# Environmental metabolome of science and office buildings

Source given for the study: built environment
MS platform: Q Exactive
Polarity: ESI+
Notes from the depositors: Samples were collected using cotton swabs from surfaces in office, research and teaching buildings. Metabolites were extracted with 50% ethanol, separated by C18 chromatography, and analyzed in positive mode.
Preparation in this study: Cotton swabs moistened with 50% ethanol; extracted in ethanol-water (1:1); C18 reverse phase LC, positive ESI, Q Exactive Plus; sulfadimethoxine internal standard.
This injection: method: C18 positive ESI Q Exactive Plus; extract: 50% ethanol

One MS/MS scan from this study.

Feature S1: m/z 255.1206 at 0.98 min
57.070:11 "C4H9+",69.070:11 "C5H9+",71.049:6 "C4H7O+",71.086:8 "C5H11+",81.070:11 "C6H9+",83.086:10 "C6H11+",87.044:7 "C4H7O2+",89.060:9 "C4H9O2+",93.070:8 "C7H9+",95.049:7 "C6H7O+",95.086:9 "C7H11+",97.065:7 "C6H9O+",97.101:8 "C7H13+",99.044:8 "C5H7O2+",107.085:7 "C8H11+",109.065:6 "C7H9O+",109.101:9 "C8H13+",121.101:9,125.096:7,135.117:8 "C10H15+",149.132:8,213.110:6 "C9H18NaO4+ (C2H2O lost)",213.922:8,219.210:8,223.094:6 "C10H16NaO4+ (CH4O lost)",237.111:11,239.149:10,255.120:100 "C11H20NaO5+ precursor"
Annotation: Ion C11H20NaO5+, likely [M+Na]+ of C11H20O5; structure open. A better scan would help confirm this. Estimated probability 0.73.
